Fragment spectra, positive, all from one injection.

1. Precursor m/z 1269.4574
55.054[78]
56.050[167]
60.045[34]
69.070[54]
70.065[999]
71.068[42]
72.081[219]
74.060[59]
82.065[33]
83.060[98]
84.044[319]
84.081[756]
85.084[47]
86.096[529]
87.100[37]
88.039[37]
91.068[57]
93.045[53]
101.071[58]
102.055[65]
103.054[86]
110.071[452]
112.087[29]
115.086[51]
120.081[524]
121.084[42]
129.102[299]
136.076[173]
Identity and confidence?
Fragments with one fitting formula: 120.081 C8H10N+, 110.071 C5H8N3+, 86.096 C5H12N+, 84.081 C5H10N+, 70.065 C4H8N+. Possible markers: 120.081 (phenylalanine immonium), 110.071 (histidine immonium), 86.096 (leucine or isoleucine immonium). No confident formula. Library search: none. RT = 5.1 min

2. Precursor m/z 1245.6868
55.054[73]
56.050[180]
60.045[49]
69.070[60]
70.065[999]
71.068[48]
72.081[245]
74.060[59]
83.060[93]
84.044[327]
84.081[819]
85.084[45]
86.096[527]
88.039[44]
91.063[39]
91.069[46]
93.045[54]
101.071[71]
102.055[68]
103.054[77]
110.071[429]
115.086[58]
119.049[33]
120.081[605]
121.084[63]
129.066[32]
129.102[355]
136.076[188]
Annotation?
Fragments with one fitting formula: 120.081 C8H10N+, 110.071 C5H8N3+, 86.096 C5H12N+, 84.081 C5H10N+, 70.065 C4H8N+. Possible markers: 120.081 (phenylalanine immonium), 110.071 (histidine immonium), 86.096 (leucine or isoleucine immonium). No confident formula. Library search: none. RT = 5.1 min

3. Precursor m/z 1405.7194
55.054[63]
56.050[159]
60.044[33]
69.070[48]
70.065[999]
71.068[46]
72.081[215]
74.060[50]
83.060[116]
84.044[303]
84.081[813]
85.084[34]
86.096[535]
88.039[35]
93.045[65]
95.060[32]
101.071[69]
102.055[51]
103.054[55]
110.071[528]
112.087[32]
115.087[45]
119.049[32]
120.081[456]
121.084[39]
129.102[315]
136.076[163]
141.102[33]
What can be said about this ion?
Fragments with one fitting formula: 120.081 C8H10N+, 110.071 C5H8N3+, 86.096 C5H12N+, 84.081 C5H10N+, 70.065 C4H8N+. Possible markers: 120.081 (phenylalanine immonium), 110.071 (histidine immonium), 86.096 (leucine or isoleucine immonium). No confident formula. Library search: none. RT = 5.1 min

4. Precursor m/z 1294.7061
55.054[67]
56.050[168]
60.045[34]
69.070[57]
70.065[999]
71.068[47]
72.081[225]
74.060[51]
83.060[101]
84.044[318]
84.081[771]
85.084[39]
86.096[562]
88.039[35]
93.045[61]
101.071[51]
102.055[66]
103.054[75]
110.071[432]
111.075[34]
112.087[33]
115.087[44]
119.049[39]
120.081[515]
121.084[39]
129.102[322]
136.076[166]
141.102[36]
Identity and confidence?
Fragments with one fitting formula: 120.081 C8H10N+, 110.071 C5H8N3+, 86.096 C5H12N+, 84.081 C5H10N+, 70.065 C4H8N+. Possible markers: 120.081 (phenylalanine immonium), 110.071 (histidine immonium), 86.096 (leucine or isoleucine immonium). No confident formula. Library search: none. RT = 5.1 min

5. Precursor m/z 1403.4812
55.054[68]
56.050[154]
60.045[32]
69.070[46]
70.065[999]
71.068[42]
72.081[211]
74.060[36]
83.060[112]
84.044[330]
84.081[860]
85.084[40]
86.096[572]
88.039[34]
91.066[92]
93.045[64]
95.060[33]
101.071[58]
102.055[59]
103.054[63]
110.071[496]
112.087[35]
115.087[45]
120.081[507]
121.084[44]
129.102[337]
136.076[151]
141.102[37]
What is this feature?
Fragments with one fitting formula: 120.081 C8H10N+, 110.071 C5H8N3+, 86.096 C5H12N+, 84.081 C5H10N+, 70.065 C4H8N+. Possible markers: 120.081 (phenylalanine immonium), 110.071 (histidine immonium), 86.096 (leucine or isoleucine immonium). No confident formula. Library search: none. RT = 5.1 min

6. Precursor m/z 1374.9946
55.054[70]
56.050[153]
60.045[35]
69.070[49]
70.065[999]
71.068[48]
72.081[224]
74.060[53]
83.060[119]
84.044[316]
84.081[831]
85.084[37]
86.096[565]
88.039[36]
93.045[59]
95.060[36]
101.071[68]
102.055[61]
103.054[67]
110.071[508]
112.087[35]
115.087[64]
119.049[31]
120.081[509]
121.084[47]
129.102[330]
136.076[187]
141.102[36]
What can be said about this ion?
Fragments with one fitting formula: 120.081 C8H10N+, 110.071 C5H8N3+, 86.096 C5H12N+, 84.081 C5H10N+, 70.065 C4H8N+. Possible markers: 120.081 (phenylalanine immonium), 110.071 (histidine immonium), 86.096 (leucine or isoleucine immonium). No confident formula. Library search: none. RT = 5.1 min

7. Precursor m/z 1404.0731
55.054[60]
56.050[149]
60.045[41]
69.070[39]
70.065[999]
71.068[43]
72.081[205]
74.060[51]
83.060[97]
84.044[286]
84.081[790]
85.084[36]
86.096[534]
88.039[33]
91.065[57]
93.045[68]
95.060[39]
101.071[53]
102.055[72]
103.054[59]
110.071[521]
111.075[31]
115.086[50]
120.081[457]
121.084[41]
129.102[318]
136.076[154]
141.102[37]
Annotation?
Fragments with one fitting formula: 120.081 C8H10N+, 110.071 C5H8N3+, 86.096 C5H12N+, 84.081 C5H10N+, 70.065 C4H8N+. Possible markers: 120.081 (phenylalanine immonium), 110.071 (histidine immonium), 86.096 (leucine or isoleucine immonium). No confident formula. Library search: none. RT = 5.1 min

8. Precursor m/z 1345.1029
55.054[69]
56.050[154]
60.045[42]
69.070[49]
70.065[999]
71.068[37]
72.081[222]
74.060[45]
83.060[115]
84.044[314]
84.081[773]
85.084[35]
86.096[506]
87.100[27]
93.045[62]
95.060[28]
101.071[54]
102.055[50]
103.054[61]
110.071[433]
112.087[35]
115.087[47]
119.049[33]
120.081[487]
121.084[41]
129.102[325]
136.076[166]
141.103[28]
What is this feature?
Fragments with one fitting formula: 120.081 C8H10N+, 110.071 C5H8N3+, 86.096 C5H12N+, 84.081 C5H10N+, 70.065 C4H8N+. Possible markers: 120.081 (phenylalanine immonium), 110.071 (histidine immonium), 86.096 (leucine or isoleucine immonium). No confident formula. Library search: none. RT = 5.1 min

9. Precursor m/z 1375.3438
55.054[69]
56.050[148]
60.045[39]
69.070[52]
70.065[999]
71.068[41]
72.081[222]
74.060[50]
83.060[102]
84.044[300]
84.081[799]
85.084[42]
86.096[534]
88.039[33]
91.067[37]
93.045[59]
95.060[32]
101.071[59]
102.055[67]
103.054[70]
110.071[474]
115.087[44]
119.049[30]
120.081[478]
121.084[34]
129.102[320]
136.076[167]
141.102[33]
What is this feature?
Fragments with one fitting formula: 120.081 C8H10N+, 110.071 C5H8N3+, 86.096 C5H12N+, 84.081 C5H10N+, 70.065 C4H8N+. Possible markers: 120.081 (phenylalanine immonium), 110.071 (histidine immonium), 86.096 (leucine or isoleucine immonium). No confident formula. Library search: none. RT = 5.1 min

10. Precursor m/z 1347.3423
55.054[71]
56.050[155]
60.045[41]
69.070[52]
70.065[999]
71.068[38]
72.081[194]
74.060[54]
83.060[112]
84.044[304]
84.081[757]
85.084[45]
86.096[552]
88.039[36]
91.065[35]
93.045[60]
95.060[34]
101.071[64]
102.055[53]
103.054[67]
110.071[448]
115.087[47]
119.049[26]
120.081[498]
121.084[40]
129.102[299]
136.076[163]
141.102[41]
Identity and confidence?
Fragments with one fitting formula: 120.081 C8H10N+, 110.071 C5H8N3+, 86.096 C5H12N+, 84.081 C5H10N+, 70.065 C4H8N+. Possible markers: 120.081 (phenylalanine immonium), 110.071 (histidine immonium), 86.096 (leucine or isoleucine immonium). No confident formula. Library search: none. RT = 5.1 min

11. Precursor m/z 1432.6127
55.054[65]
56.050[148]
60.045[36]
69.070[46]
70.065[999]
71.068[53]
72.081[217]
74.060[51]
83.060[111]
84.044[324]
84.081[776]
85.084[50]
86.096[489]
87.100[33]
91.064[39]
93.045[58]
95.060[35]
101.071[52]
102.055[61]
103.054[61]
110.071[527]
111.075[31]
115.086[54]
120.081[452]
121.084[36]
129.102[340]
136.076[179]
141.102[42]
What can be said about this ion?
Fragments with one fitting formula: 120.081 C8H10N+, 110.071 C5H8N3+, 86.096 C5H12N+, 84.081 C5H10N+, 70.065 C4H8N+. Possible markers: 120.081 (phenylalanine immonium), 110.071 (histidine immonium), 86.096 (leucine or isoleucine immonium). No confident formula. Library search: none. RT = 5.1 min

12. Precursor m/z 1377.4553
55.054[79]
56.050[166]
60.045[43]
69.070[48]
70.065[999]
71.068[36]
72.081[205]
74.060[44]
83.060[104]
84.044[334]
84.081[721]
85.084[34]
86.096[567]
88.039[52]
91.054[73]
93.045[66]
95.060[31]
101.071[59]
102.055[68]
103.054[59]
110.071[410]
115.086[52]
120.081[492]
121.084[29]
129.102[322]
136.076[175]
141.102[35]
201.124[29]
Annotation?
Fragments with one fitting formula: 120.081 C8H10N+, 110.071 C5H8N3+, 86.096 C5H12N+, 84.081 C5H10N+, 70.065 C4H8N+. Possible markers: 120.081 (phenylalanine immonium), 110.071 (histidine immonium), 86.096 (leucine or isoleucine immonium). No confident formula. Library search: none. RT = 5.1 min

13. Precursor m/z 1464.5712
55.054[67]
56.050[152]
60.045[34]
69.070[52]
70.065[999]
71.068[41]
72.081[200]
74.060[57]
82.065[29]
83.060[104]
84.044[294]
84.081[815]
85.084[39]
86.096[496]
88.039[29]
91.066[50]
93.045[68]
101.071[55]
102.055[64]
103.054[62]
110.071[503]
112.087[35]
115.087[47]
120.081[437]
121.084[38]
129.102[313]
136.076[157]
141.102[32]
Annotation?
Fragments with one fitting formula: 120.081 C8H10N+, 110.071 C5H8N3+, 86.096 C5H12N+, 84.081 C5H10N+, 70.065 C4H8N+. Possible markers: 120.081 (phenylalanine immonium), 110.071 (histidine immonium), 86.096 (leucine or isoleucine immonium). No confident formula. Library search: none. RT = 5.1 min

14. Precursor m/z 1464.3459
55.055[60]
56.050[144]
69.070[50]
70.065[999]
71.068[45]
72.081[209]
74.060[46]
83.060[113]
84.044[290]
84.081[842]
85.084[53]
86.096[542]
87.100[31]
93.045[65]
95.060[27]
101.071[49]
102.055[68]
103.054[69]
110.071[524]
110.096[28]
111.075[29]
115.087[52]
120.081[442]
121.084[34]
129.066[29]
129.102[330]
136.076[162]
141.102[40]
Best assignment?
Fragments with one fitting formula: 120.081 C8H10N+, 110.071 C5H8N3+, 86.096 C5H12N+, 84.081 C5H10N+, 70.065 C4H8N+. Possible markers: 120.081 (phenylalanine immonium), 110.071 (histidine immonium), 86.096 (leucine or isoleucine immonium). No confident formula. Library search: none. RT = 5.1 min

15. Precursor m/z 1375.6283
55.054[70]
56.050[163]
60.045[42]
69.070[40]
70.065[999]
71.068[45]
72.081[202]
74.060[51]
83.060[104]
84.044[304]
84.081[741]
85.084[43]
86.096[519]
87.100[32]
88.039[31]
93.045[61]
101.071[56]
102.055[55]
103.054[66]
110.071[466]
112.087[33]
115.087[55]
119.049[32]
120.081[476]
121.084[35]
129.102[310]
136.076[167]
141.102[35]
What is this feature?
Fragments with one fitting formula: 120.081 C8H10N+, 110.071 C5H8N3+, 86.096 C5H12N+, 84.081 C5H10N+, 70.065 C4H8N+. Possible markers: 120.081 (phenylalanine immonium), 110.071 (histidine immonium), 86.096 (leucine or isoleucine immonium). No confident formula. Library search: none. RT = 5.1 min

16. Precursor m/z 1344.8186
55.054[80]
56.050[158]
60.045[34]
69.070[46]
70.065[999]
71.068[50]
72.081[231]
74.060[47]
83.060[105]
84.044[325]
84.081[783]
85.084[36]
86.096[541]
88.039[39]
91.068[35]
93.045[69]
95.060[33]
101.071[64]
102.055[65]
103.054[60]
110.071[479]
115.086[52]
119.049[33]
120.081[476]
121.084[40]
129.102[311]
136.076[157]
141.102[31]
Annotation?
Fragments with one fitting formula: 120.081 C8H10N+, 110.071 C5H8N3+, 86.096 C5H12N+, 84.081 C5H10N+, 70.065 C4H8N+. Possible markers: 120.081 (phenylalanine immonium), 110.071 (histidine immonium), 86.096 (leucine or isoleucine immonium). No confident formula. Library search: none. RT = 5.1 min

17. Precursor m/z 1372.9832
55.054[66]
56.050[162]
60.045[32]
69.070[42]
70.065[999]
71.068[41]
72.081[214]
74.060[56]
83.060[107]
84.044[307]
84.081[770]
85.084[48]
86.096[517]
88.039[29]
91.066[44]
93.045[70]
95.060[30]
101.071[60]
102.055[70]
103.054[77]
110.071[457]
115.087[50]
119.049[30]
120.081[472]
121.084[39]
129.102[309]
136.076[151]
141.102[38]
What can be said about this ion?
Fragments with one fitting formula: 120.081 C8H10N+, 110.071 C5H8N3+, 86.096 C5H12N+, 84.081 C5H10N+, 70.065 C4H8N+. Possible markers: 120.081 (phenylalanine immonium), 110.071 (histidine immonium), 86.096 (leucine or isoleucine immonium). No confident formula. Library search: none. RT = 5.1 min

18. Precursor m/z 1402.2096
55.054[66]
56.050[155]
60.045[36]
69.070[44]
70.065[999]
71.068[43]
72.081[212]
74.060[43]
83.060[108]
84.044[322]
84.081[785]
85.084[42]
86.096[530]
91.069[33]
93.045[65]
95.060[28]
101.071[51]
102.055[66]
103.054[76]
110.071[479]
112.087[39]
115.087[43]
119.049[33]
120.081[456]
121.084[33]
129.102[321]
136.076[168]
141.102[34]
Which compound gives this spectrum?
Fragments with one fitting formula: 120.081 C8H10N+, 110.071 C5H8N3+, 86.096 C5H12N+, 84.081 C5H10N+, 70.065 C4H8N+. Possible markers: 120.081 (phenylalanine immonium), 110.071 (histidine immonium), 86.096 (leucine or isoleucine immonium). No confident formula. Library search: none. RT = 5.1 min

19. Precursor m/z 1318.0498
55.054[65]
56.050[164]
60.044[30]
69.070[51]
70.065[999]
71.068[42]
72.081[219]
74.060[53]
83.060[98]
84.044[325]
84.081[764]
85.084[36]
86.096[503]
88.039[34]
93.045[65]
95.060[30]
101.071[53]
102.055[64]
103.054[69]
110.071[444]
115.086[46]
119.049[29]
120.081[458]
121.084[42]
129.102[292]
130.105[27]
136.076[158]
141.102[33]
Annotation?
Fragments with one fitting formula: 120.081 C8H10N+, 110.071 C5H8N3+, 86.096 C5H12N+, 84.081 C5H10N+, 70.065 C4H8N+. Possible markers: 120.081 (phenylalanine immonium), 110.071 (histidine immonium), 86.096 (leucine or isoleucine immonium). No confident formula. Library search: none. RT = 5.1 min

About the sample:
Organism: Mus musculus
Mass spectrometer: Q Exactive
Run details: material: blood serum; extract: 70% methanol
Data set: BAAT knockout mouse metabolome
Repository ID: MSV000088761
